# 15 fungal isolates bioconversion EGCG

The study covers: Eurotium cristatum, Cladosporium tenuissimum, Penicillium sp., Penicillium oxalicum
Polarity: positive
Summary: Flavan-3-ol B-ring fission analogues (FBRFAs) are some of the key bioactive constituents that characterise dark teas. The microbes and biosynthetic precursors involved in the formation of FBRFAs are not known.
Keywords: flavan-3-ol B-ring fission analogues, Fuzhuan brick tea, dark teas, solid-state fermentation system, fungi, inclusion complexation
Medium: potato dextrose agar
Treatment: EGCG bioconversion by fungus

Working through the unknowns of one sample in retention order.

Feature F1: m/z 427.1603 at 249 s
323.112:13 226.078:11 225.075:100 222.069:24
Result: Formula candidates: C20H27O10+ (score 0.49, explains 91%).

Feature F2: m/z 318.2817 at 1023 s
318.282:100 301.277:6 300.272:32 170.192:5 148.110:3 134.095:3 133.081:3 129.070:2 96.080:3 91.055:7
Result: Ion formula C21H36NO+; adduct and structure open.

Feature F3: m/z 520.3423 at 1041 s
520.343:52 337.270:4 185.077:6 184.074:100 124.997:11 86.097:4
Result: Likely the lipid LPC 18:2 (C26H50NO7P, [M+H]+).
